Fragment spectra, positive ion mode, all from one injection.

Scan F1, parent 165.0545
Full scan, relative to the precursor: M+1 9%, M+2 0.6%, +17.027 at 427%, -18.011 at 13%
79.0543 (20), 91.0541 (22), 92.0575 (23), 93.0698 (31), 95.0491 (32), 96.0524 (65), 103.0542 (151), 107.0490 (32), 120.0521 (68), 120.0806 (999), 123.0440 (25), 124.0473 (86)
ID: Low-mass fragments fit 103.0542 C8H7+. It comes off at 449 s. Energy setting: 50.

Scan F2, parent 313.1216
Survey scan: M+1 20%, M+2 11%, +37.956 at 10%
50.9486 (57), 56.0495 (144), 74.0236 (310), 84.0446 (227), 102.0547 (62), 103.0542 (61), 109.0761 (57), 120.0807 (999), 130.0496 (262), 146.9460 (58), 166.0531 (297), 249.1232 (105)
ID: [M+H]+ of C14H20N2O4S; a weak lead is CS(=O)CCC(NC(=O)C(N)Cc1ccccc1)C(=O)O or something close to it. Likely class: Carboxylic acids and derivatives. Estimated probability 0.52. It comes off at 447 s. Energy setting: 50.
Chance of each structure for C14H20N2O4S [M+H]+: CS(=O)CCC(NC(=O)C(N)Cc1ccccc1)C(=O)O: 0.52; something else: 0.48
Peak assignments: 249.1232 C13H17N2O3+ (CH4OS lost); 166.0531 C5H12NO3S+ (C9H9NO lost); 130.0496 C5H8NO3+ (C9H13NOS lost); 120.0807 C8H10N+ (C6H11NO4S lost); 109.0761 C6H9N2+; 103.0542 C8H7+; 102.0547 C4H8NO2+; 84.0446 C4H6NO+; 74.0236 C2H4NO2+; 56.0495 C3H6N+

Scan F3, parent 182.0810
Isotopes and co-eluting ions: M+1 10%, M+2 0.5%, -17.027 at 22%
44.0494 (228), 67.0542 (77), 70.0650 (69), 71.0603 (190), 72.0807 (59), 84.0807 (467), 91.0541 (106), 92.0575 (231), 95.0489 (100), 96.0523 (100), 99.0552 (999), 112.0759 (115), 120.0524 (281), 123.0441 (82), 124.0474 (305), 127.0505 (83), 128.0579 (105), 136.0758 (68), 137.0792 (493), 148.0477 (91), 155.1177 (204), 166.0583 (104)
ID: Composition C9H12NO3+; not identified further. Possibly formed in the source. Much of the strong signal is not assigned to this ion. It comes off at 446 s. Energy setting: 50.

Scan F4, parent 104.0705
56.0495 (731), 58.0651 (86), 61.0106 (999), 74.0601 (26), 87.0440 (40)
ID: Ion C4H10NO2+, likely [M+H]+ of C4H9NO2; structure open. Much of the strong signal is not assigned to this ion. The spectrum may be mixed. It comes off at 446 s. Energy setting: 50.

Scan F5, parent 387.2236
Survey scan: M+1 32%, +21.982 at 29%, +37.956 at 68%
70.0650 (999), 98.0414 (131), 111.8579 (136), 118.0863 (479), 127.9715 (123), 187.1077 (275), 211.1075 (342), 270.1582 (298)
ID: Best ion formula, uncertain: C17H31N4O6+. Estimated probability 0.61. It comes off at 447 s. Energy setting: 50.
Peak assignments: 270.1582 C13H22N2O4+•; 211.1075 C10H15N2O3+ (C7H16N2O3 lost); 187.1077 C8H15N2O3+; 118.0863 C5H12NO2+; 70.0650 C4H8N+

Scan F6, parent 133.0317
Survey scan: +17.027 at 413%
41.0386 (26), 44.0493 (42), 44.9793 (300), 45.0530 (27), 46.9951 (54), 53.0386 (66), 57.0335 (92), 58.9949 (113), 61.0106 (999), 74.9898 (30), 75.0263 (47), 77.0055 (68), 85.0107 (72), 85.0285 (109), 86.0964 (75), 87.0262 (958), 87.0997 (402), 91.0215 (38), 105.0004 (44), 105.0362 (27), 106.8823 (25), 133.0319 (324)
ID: Ion C5H9O2S+, likely [M+H]+ of C5H8O2S; structure open. Estimated probability 0.73. It comes off at 447 s. Energy setting: 50.
Chance of each structure for C5H8O2S [M+H]+: 3-methylsulfanyloxolan-2-one, CSC1CCOC1=O: 0.19; something else: 0.81
Peak assignments: 133.0319 precursor; 105.0004 C3H5O2S+ (C2H4 lost); 87.0262 C4H7S+ (CH2O2 lost); 85.0285 C4H5O2+ (CH4S lost); 85.0107 C4H5S+ (CH4O2 lost); 77.0055 C2H5OS+ (C3H4O lost); 75.0263 C3H7S+ (C2H2O2 lost); 61.0106 C2H5S+ (C3H4O2 lost); 58.9949 C2H3S+ (C3H6O2 lost); 57.0335 C3H5O+ (C2H4OS lost); 53.0386 C4H5+ (CH4O2S lost); 46.9951 CH3S+ (C4H6O2 lost); 44.9793 CHS+ (C4H8O2 lost)

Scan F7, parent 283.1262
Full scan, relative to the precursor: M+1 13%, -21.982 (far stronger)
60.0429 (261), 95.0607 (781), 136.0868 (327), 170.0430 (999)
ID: Ion C11H20N2NaO5+, likely [M+Na]+ of C11H20N2O5; structure open. Likely class: Carboxylic acids and derivatives. A better scan would help confirm this. Estimated probability 0.93. It comes off at 447 s. Energy setting: 50.
Peak assignments: 170.0430 C5H9NNaO4+ (C6H11NO lost); 95.0607 C5H7N2+ (C6H13NaO5 lost)

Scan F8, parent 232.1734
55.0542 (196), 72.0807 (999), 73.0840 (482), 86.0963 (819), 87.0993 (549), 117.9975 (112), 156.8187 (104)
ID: [M+H]+ of C11H22N2O3; a weak lead is ValylIsoleucine, CCC(C)C(NC(=O)C(N)C(C)C)C(=O)O or something close to it. Likely class: Carboxylic acids and derivatives. The selected precursor is its M+1 isotope peak. Estimated probability 0.51. It comes off at 444 s. Energy setting: 50.

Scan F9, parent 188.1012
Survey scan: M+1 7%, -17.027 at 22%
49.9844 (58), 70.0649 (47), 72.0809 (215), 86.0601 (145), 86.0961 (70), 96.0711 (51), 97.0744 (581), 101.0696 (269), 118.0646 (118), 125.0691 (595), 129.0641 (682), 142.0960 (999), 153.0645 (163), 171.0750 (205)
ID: Mass differences fit NH3 to 171.0750, H2O + NH3 to 153.0645, CH2O2 to 142.0960. Low-mass fragments fit 86.0961 C5H12N+, 86.0601 C4H8NO+, 72.0809 C4H10N+. It comes off at 447 s. Energy setting: 50.

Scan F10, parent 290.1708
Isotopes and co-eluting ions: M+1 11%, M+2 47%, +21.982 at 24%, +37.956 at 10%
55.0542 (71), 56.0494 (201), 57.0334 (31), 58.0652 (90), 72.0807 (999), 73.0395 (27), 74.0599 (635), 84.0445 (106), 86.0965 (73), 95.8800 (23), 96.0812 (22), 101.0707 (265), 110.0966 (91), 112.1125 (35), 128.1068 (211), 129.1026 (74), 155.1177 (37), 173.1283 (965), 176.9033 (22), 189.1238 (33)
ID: [M+H]+ of C12H23N3O5; a weak lead is Thr-Val-Ala, CC(NC(=O)C(NC(=O)C(N)C(C)O)C(C)C)C(=O)O or something close to it. Estimated probability 0.61. It comes off at 445 s. Energy setting: 50.
Chance of each structure for C12H23N3O5 [M+H]+: Thr-Val-Ala, CC(NC(=O)C(NC(=O)C(N)C(C)O)C(C)C)C(=O)O: 0.61; something else: 0.39
Peak assignments: 173.1283 C8H17N2O2+ (C4H7NO3 lost); 129.1026 C6H13N2O+ (C6H11NO4 lost); 128.1068 C7H14NO+ (C5H10N2O4 lost); 110.0966 C7H12N+ (C5H12N2O5 lost); 101.0707 C4H9N2O+ (C8H15NO4 lost); 86.0965 C5H12N+; 84.0445 C4H6NO+; 74.0599 C3H8NO+; 72.0807 C4H10N+; 58.0652 C3H8N+; 56.0494 C3H6N+; 55.0542 C4H7+

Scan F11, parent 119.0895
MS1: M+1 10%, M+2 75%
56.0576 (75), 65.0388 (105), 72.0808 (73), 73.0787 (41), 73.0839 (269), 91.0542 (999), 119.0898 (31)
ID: Mass differences fit CH2O2 to 73.0839. It comes off at 446 s. Energy setting: 50.

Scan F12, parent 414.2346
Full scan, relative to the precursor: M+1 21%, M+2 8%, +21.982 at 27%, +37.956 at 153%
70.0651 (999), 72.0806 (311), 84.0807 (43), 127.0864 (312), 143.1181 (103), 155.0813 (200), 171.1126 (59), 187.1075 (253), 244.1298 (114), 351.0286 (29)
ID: [M+H]+ of C18H31N5O6; a weak lead is CC(N)C(=O)NC(C(=O)NCC(=O)N1CCCC1C(=O)NC(C)C(=O)O)C(C)C or something close to it. Likely class: Polypeptides. Estimated probability 0.51. It comes off at 448 s. Energy setting: 50.
Chance of each structure for C18H31N5O6 [M+H]+: CC(N)C(=O)NC(C(=O)NCC(=O)N1CCCC1C(=O)NC(C)C(=O)O)C(C)C: 0.39; CC(NC(=O)C1CCCN1C(=O)CNC(=O)C(C)NC(=O)C(N)C(C)C)C(=O)O (in silico): 0.03; something else: 0.58
Peak assignments: 244.1298 C10H18N3O4+ (C8H14N2O2 lost); 187.1075 C8H15N2O3+; 171.1126 C8H15N2O2+; 155.0813 C7H11N2O2+; 143.1181 C7H15N2O+; 127.0864 C6H11N2O+; 84.0807 C5H10N+; 72.0806 C4H10N+; 70.0651 C4H8N+

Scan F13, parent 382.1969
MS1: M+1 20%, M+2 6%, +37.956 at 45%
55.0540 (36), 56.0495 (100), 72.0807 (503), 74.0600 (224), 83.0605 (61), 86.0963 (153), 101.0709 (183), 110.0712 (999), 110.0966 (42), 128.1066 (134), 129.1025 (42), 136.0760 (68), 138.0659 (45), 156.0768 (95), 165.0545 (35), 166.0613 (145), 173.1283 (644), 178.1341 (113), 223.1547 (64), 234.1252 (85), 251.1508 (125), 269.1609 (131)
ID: [M+H]+ of C18H27N3O6; a weak lead is Thr-Val-Tyr, CC(C)C(NC(=O)C(N)C(C)O)C(=O)NC(Cc1ccc(O)cc1)C(=O)O or something close to it. Estimated probability 0.52. It comes off at 448 s. Energy setting: 50.
Chance of each structure for C18H27N3O6 [M+H]+: Thr-Val-Tyr, CC(C)C(NC(=O)C(N)C(C)O)C(=O)NC(Cc1ccc(O)cc1)C(=O)O: 0.36; something else: 0.64
Peak assignments: 251.1508 C14H21NO3+•; 223.1547 C10H23O5+ (C8H5N3O lost); 178.1341 C10H16N3+; 173.1283 C8H17N2O2+; 166.0613 C7H8N3O2+; 156.0768 C6H10N3O2+; 138.0659 C6H8N3O+; 136.0760 C8H10NO+; 129.1025 C6H13N2O+; 128.1066 C7H14NO+; 110.0966 C7H12N+; 110.0712 C5H8N3+; 101.0709 C4H9N2O+; 86.0963 C5H12N+; 83.0605 C4H7N2+; 74.0600 C3H8NO+; 72.0807 C4H10N+; 56.0495 C3H6N+

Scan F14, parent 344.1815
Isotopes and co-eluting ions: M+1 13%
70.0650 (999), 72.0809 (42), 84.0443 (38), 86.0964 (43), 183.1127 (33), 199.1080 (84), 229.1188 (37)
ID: [M+H]+ of C15H25N3O6; a weak lead is Pro-Glu-Val, CC(C)C(NC(=O)C(CCC(=O)O)NC(=O)C1CCCN1)C(=O)O or something close to it. Likely class: Carboxylic acids and derivatives. Estimated probability 0.59. It comes off at 447 s. Energy setting: 50.
Chance of each structure for C15H25N3O6 [M+H]+: Pro-Glu-Val, CC(C)C(NC(=O)C(CCC(=O)O)NC(=O)C1CCCN1)C(=O)O: 0.59; something else: 0.41
Peak assignments: 199.1080 C9H15N2O3+ (C6H11NO3 lost); 86.0964 C5H12N+; 72.0809 C4H10N+; 70.0650 C4H8N+

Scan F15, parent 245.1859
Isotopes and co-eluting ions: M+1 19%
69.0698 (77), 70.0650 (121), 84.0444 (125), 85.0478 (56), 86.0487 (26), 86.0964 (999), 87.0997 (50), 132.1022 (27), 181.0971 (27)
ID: [M+H]+ of C12H24N2O3; a weak lead is H-Leu-Ile-OH, CCC(C)C(NC(=O)C(N)CC(C)C)C(=O)O or something close to it. Likely class: Carboxylic acids and derivatives. Estimated probability 0.56. It comes off at 446 s. Energy setting: 50.
Peak assignments: 86.0964 C5H12N+ (C7H13NO3 lost); 84.0444 C4H6NO+ (C8H19NO2 lost); 70.0650 C4H8N+ (C8H17NO3 lost); 69.0698 C5H9+ (C7H16N2O3 lost)

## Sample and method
Species: Escherichia coli
Mass spectrometer: Thermo Orbitrap Exploris 240
This injection: dose: 4x MIC; time: 2 h; material: culture supernatant; strain: clinical isolate
Study: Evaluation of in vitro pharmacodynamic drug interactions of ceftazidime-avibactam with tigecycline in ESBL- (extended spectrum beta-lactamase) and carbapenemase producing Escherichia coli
